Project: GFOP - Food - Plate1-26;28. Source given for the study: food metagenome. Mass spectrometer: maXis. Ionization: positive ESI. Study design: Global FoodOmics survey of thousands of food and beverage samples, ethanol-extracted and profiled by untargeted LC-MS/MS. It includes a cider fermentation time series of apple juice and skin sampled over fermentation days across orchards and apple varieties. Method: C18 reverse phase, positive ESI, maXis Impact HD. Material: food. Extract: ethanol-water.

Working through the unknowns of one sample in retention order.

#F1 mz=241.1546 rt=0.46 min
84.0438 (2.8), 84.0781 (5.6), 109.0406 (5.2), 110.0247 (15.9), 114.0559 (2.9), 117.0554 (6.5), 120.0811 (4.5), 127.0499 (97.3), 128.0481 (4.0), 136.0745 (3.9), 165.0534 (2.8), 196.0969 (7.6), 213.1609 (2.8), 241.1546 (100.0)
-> Ion formula probably C12H21N2O3+. This scan alone may not settle the call. Estimated probability 0.88.
Assigned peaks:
- m/z 241.1546 precursor
- m/z 196.0969 C10H14NO3+
- m/z 127.0499 C5H7N2O2+
- m/z 120.0811 C8H10N+
- m/z 117.0554 C5H9O3+
- m/z 110.0247 C5H4NO2+
- m/z 109.0406 C5H5N2O+

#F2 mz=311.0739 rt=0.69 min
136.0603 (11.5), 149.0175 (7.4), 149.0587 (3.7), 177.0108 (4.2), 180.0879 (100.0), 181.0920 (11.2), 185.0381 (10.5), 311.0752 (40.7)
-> Ion formula probably C12H16NaO8+. This scan alone may not settle the call. Some main peaks are unassigned, so the spectrum may be mixed.

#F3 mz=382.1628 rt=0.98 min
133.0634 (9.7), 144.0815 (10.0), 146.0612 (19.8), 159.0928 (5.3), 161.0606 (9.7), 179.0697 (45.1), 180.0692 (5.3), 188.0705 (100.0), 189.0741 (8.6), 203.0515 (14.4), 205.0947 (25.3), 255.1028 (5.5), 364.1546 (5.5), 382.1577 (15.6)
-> Small ions: 159.0928 C10H11N2+, 144.0815 C10H10N+. Formula: undetermined. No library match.

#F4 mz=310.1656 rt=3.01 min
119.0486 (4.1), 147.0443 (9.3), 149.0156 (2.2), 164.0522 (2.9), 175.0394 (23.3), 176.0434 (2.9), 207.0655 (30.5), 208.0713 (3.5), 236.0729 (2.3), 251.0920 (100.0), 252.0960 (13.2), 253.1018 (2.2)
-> Ion formula C16H24NO5+; adduct and structure open. This scan alone may not settle the call. Estimated probability 0.92.
Assigned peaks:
- m/z 251.0920 C13H15O5+
- m/z 207.0655 C11H11O4+
- m/z 147.0443 C9H7O2+
- m/z 119.0486 C8H7O+

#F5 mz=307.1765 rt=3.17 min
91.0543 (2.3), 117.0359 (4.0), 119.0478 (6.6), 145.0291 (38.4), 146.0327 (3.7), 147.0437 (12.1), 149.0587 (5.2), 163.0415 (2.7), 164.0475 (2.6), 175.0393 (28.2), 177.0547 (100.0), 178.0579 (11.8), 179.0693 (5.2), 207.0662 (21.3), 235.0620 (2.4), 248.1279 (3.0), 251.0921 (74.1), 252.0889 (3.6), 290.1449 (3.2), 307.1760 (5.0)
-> Likely Feruloyl agmatine, COc1cc(C=CC(=O)NCCCCNC(=N)N)ccc1O or a close isomer (C15H22N4O3, [M+H]+). Estimated probability 0.80.
Structure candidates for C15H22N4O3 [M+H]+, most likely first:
- 0.29 Feruloyl agmatine, COc1cc(C=CC(=O)NCCCCNC(=N)N)ccc1O
- 0.71 other
Assigned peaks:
- m/z 307.1760 precursor
- m/z 177.0547 C10H9O3+
- m/z 175.0393 C10H7O3+
- m/z 147.0437 C9H7O2+
- m/z 145.0291 C9H5O2+

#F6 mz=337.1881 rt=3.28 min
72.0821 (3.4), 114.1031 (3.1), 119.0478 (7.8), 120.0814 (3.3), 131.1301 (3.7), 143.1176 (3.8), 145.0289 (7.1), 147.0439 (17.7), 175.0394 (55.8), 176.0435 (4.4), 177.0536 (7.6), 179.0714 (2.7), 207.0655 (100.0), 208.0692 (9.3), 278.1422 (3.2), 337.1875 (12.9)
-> [M+H]+ of C16H24N4O4; best candidate, uncertain: Sinapoylagmatine, COc1cc(C=CC(=O)NCCCCN=C(N)N)cc(OC)c1O. Estimated probability 0.54.
Structure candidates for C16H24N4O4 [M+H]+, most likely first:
- 0.54 Sinapoylagmatine, COc1cc(C=CC(=O)NCCCCN=C(N)N)cc(OC)c1O
- 0.46 other
Assigned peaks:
- m/z 337.1875 precursor
- m/z 207.0655 C11H11O4+
- m/z 175.0394 C10H7O3+
- m/z 147.0439 C9H7O2+
- m/z 145.0289 C9H5O2+

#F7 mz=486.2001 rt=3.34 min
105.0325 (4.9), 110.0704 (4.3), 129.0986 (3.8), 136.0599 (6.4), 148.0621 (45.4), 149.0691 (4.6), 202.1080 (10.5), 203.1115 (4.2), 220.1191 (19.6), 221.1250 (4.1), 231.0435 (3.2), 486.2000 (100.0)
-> Ion formula probably C23H28N5O7+. Estimated probability 0.90.
Assigned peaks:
- m/z 486.2000 precursor
- m/z 202.1080 C9H16NO4+
- m/z 148.0621 C6H6N5+
- m/z 105.0325 C5H3N3+•

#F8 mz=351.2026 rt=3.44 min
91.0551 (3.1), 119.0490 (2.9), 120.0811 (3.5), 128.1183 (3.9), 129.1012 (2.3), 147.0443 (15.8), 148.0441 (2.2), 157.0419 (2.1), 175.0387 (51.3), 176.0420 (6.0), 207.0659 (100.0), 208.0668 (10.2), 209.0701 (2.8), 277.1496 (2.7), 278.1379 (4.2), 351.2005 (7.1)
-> Ion C17H27N4O4+, likely [M+H]+ of C17H26N4O4; structure open. Likely class: Cinnamic acids and derivatives. Estimated probability 0.84.
Structure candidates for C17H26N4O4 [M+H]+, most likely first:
- 0.11 CNC(=N)NCCCCNC(=O)C=Cc1cc(OC)c(O)c(OC)c1 (in silico)
- 0.89 other
Assigned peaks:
- m/z 351.2005 precursor
- m/z 207.0659 C11H11O4+
- m/z 175.0387 C10H7O3+
- m/z 147.0443 C9H7O2+

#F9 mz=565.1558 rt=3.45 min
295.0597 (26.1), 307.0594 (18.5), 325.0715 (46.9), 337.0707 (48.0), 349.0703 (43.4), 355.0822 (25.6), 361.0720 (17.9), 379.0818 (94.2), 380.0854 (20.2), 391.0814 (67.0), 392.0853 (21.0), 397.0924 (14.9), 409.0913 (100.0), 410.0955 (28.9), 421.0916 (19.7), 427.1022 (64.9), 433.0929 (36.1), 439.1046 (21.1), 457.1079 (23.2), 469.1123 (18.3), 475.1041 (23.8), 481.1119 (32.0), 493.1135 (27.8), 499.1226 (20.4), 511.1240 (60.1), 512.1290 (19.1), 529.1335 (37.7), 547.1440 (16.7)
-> Ion formula C26H29O14+; adduct and structure open.

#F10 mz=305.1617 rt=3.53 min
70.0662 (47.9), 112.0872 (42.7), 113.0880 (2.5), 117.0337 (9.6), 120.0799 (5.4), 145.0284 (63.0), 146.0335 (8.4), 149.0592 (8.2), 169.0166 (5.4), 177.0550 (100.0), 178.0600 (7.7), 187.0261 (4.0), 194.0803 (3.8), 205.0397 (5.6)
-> Ion C15H21N4O3+, likely [M+H]+ of C15H20N4O3; structure open. Estimated probability 0.80.
Structure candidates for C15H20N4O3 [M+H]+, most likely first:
- 0.17 COc1cc(C=CC(=O)NC2CCCN2C(=N)N)ccc1O (in silico)
- 0.06 COc1ccc(C=CC(=O)NC2CCCN2C(=N)N)cc1O
- 0.77 other
Assigned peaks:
- m/z 177.0550 C10H9O3+
- m/z 149.0592 C9H9O2+
- m/z 145.0284 C9H5O2+
- m/z 117.0337 C8H5O+
- m/z 112.0872 C5H10N3+
- m/z 70.0662 C4H8N+

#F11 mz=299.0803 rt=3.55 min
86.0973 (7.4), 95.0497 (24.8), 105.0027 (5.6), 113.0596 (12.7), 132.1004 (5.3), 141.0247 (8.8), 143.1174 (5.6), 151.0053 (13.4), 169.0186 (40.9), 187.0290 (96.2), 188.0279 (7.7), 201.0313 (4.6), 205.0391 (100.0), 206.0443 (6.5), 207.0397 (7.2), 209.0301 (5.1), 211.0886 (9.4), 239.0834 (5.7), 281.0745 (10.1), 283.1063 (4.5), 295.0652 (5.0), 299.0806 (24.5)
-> Probably not a sample metabolite as such: calcium adduct ion, CaC12H19O6+. Estimated probability 0.54.

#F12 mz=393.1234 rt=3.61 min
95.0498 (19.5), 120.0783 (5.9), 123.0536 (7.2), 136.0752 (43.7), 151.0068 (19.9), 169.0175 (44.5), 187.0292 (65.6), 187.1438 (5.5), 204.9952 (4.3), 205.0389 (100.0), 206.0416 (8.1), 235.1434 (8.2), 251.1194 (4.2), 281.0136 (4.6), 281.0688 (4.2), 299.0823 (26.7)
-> Formula candidates: C17H21N4O5S+ 0.64. Top candidate: [M+H]+ of C17H20N4O5S. If C17H21N4O5S+: fragment formulas: 299.0823 C11H15N4O4S+, 251.1194 C16H15N2O+, 205.0389 C5H9N4O3S+, 136.0752 C8H10NO+, 95.0498 C6H7O+. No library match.

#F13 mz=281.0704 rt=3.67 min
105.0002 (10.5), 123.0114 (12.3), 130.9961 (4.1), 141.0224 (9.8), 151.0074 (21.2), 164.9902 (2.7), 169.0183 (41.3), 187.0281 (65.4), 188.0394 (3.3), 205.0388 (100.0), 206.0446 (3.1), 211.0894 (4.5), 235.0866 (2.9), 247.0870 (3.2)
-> Probably not a sample metabolite as such: calcium adduct ion, CaC12H17O5+. Estimated probability 0.72.

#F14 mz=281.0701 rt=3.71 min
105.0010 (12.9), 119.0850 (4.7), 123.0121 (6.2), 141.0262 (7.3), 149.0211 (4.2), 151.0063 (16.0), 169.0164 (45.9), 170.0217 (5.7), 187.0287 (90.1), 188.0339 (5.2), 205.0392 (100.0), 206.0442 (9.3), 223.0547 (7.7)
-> Probably not a sample metabolite as such: calcium adduct ion, CaC12H17O5+. Estimated probability 0.72.

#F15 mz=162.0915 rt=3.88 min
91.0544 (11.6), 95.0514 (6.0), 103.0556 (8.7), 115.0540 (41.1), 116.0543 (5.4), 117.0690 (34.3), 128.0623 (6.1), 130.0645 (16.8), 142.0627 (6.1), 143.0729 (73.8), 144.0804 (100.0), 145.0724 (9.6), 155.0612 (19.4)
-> Ion formula probably C10H12NO+. This ion alone may not settle the call. Estimated probability 0.75.
Assigned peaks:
- m/z 144.0804 C10H10N+
- m/z 143.0729 C10H9N+•
- m/z 115.0540 C9H7+
- m/z 91.0544 C7H7+

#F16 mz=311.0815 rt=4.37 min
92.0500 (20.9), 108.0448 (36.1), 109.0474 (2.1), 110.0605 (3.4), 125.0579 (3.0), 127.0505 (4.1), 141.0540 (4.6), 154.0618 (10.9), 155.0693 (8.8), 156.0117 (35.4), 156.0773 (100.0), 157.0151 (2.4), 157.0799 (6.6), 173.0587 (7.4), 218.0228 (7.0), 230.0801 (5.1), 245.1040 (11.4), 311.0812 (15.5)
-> Likely Sulfadimethoxine, COc1cc(NS(=O)(=O)c2ccc(N)cc2)nc(OC)n1 (C12H14N4O4S, [M+H]+). Estimated probability 0.79.
Structure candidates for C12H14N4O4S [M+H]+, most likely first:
- 0.79 Sulfadimethoxine, COc1cc(NS(=O)(=O)c2ccc(N)cc2)nc(OC)n1
- 0.09 sulphamoprine, COc1cc(OC)nc(NS(=O)(=O)c2ccc(N)cc2)n1
- 0.05 Sulfadoxine, COc1ncnc(NS(=O)(=O)c2ccc(N)cc2)c1OC
- 0.07 other
Assigned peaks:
- m/z 311.0812 precursor
- m/z 245.1040 C12H13N4O2+
- m/z 218.0228 C6H8N3O4S+ (piece *S(=O)(=O)Nc1cc(OC)nc(OC)n1)
- m/z 156.0773 C6H10N3O2+ (piece *Nc1cc(OC)nc(OC)n1)
- m/z 156.0117 C6H6NO2S+ (piece *S(=O)(=O)c1ccc(N)cc1)
- m/z 154.0618 C6H8N3O2+ (piece *Nc1cc(OC)nc(OC)n1)
- m/z 127.0505 C5H7N2O2+
- m/z 108.0448 C6H6NO+
- m/z 92.0500 C6H6N+ (piece *c1ccc(N)cc1)

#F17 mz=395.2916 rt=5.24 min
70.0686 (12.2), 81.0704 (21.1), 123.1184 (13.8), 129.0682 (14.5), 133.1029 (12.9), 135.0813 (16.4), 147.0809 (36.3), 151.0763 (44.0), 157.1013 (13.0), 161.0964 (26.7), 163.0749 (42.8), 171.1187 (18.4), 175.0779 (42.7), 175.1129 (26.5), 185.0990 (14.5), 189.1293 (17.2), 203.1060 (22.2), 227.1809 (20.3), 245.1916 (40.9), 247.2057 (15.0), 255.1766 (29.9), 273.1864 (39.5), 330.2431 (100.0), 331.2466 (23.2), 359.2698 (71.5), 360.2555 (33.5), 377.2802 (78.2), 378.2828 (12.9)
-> Ion C22H39N2O4+, likely [M+H]+ of C22H38N2O4; structure open. This scan alone may not settle the call. Estimated probability 0.75.
Assigned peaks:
- m/z 377.2802 C22H37N2O3+
- m/z 360.2555 C22H34NO3+
- m/z 359.2698 C22H35N2O2+
- m/z 330.2431 C21H32NO2+
- m/z 247.2057 C17H27O+
- m/z 245.1916 C17H25O+
- m/z 175.1129 C12H15O+
- m/z 163.0749 C10H11O2+
- m/z 161.0964 C11H13O+
- m/z 157.1013 C12H13+
- m/z 151.0763 C9H11O2+
- m/z 147.0809 C10H11O+
- m/z 135.0813 C9H11O+
- m/z 81.0704 C6H9+

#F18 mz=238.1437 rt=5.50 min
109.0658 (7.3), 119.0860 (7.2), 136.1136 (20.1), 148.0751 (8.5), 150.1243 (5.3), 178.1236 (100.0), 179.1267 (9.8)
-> Ion C13H20NO3+, likely [M+H]+ of C13H19NO3; structure open. Estimated probability 0.86.
Assigned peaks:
- m/z 178.1236 C11H16NO+
- m/z 119.0860 C9H11+
- m/z 109.0658 C7H9O+

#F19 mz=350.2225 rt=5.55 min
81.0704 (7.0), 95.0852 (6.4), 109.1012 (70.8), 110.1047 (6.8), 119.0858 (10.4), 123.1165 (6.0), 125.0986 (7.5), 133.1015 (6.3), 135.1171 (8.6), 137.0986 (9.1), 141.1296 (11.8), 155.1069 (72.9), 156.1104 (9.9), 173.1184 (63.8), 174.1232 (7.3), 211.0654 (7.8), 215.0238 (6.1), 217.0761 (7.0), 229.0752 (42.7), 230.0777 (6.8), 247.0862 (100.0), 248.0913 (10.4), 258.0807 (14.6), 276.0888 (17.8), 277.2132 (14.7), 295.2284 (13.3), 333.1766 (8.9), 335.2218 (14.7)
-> Small ions: 173.1184 C9H17O3+, 155.1069 C9H15O2+, 135.1171 C10H15+, 133.1015 C10H13+, 119.0858 C9H11+, 109.1012 C8H13+, 95.0852 C7H11+, 81.0704 C6H9+. Formula: undetermined. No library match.
